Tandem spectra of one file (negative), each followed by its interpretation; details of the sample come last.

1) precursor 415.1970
59.0139 | 100 (C2H3O2-); 87.0086 | 27 (C3H3O3-); 143.0708 | 23 (C7H11O3-); 105.9617 | 19; 66.0091 | 18; 57.8950 | 17; 195.0361 | 17
Annotation: Best ion formula, uncertain: C20H31O9-. (p = 0.71) The spectrum may be mixed. RT = 17.0 min Energy setting: 30.

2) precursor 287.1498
59.0138 | 100 (C2H3O2-); 227.9729 | 16; 203.9735 | 9; 185.9621 | 6; 228.9810 | 4; 139.1516 | 2
Annotation: Best ion formula, uncertain: C14H23O6-. (p = 0.57) The spectrum may be mixed. RT = 17.1 min Energy setting: 30.

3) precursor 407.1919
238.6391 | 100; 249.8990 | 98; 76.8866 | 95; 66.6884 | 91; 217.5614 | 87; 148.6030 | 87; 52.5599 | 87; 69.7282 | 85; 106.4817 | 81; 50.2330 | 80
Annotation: Best ion formula, uncertain: C18H31O10-. This scan alone may not settle the call. Much of the strong signal is not assigned to this ion. RT = 17.1 min Energy setting: 30.

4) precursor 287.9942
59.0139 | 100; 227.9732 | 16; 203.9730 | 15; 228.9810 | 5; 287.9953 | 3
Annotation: Mass differences fit C2H4O2 to 227.9732. Tentative formulas, best first: C8H8N3O5P2- (score 0.58, explains 100%); C6H11NO8PS- (score 0.17, explains 100%). Top candidate: [M-H]- of C8H9N3O5P2. Assuming C8H8N3O5P2-: assigned ions: 227.9732 C6H4N3O3P2-, 203.9730 C4H4N3O3P2-, 59.0139 C2H3O2-. RT = 17.0 min Energy setting: 30.

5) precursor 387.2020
59.0138 | 100 (C2H3O2-); 387.2037 | 27 (C19H31O8- (precursor)); 143.0719 | 17 (C7H11O3-); 369.9541 | 15; 178.8448 | 15; 188.9937 | 15; 225.8778 | 14
Annotation: Best ion formula, uncertain: C19H31O8-. (p = 0.59) The spectrum may be mixed. RT = 17.0 min Energy setting: 30.

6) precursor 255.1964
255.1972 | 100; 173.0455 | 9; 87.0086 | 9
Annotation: Best ion formula, uncertain: C15H27O3-. The spectrum may be mixed. RT = 17.0 min Energy setting: 30.

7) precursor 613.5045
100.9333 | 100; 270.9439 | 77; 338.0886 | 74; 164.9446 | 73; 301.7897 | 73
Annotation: Best ion formula, uncertain: C36H69O7-. This scan alone may not settle the call. Much of the strong signal is not assigned to this ion. RT = 17.0 min Energy setting: 30.

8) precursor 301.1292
59.0140 | 100 (C2H3O2-); 301.1287 | 34 (C14H21O7- (precursor)); 191.8325 | 32; 99.0458 | 31 (C5H7O2-); 87.0087 | 29 (C3H3O3-)
Annotation: Best ion formula, uncertain: C14H21O7-. (p = 0.87) The spectrum may be mixed. RT = 17.1 min Energy setting: 30.

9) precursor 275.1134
59.0139 | 100 (C2H3O2-); 91.1666 | 82; 64.8554 | 80; 99.0452 | 74 (C5H7O2-)
Annotation: Best ion formula, uncertain: C12H19O7-. (p = 0.66) The spectrum may be mixed. RT = 17.0 min Energy setting: 30.

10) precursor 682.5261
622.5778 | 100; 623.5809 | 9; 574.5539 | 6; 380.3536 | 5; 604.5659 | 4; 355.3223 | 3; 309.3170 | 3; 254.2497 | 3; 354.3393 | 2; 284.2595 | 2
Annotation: Reads as inorganic or metal-containing ion. (p = 0.80) The spectrum may be mixed. RT = 17.0 min Energy setting: 30.

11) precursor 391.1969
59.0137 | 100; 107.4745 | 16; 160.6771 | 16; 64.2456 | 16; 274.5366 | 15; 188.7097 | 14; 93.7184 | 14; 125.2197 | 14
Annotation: Composition C18H31O9-; not identified further. This scan alone may not settle the call. Much of the strong signal is not assigned to this ion. The spectrum may be mixed. RT = 17.0 min Energy setting: 30.

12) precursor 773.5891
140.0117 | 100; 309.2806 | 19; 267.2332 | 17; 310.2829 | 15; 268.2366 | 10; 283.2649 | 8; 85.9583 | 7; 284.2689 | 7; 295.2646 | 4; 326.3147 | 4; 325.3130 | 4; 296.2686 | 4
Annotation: Lipid PE 38:1 (C43H84NO8P, [M-H]-); chains and positions are not fixed. What was isolated is the M+1 isotope of that ion. (p = 0.92) The spectrum may be mixed. RT = 17.1 min Energy setting: 30.

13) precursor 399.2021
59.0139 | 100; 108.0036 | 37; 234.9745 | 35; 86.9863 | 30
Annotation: Best ion formula, uncertain: C20H31O8-. Much of the strong signal is not assigned to this ion. The spectrum may be mixed. RT = 17.0 min Energy setting: 30.

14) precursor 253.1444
209.1543 | 100 (C13H21O2-); 171.1033 | 20 (C9H15O3-); 186.9579 | 17; 143.1416 | 16
Annotation: Ion C14H21O4-, likely [M-H]- of C14H22O4; structure open. (p = 0.76) The spectrum may be mixed. RT = 17.1 min Energy setting: 30.
Candidates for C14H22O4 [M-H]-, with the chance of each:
- C=C1C(=O)OC(CCCCCCCC)C1C(=O)O 26%
- 4-methyl-2-octyl-5-oxo-2H-furan-3-carboxylic acid, CCCCCCCCC1OC(=O)C(C)=C1C(=O)O 5%
- something else 69%

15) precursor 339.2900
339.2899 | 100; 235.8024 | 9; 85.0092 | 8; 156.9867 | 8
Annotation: Best ion formula, uncertain: C21H39O3-. RT = 17.0 min Energy setting: 30.

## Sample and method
Sample origin: Caenorhabditis elegans
Acquired on: Thermo Orbitrap ID-X Tribrid
Study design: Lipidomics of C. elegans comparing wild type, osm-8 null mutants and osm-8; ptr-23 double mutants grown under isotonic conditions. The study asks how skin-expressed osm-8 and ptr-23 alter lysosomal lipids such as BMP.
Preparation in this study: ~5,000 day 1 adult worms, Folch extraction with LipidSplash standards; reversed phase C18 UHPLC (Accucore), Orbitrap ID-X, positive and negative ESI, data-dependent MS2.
Sample: method: negative mode lipidomics, C18; time: day 1 adult; medium: NGM plates with OP50, 51 mM NaCl; material: whole worms (day 1 adults); genotype: wild type
Dataset: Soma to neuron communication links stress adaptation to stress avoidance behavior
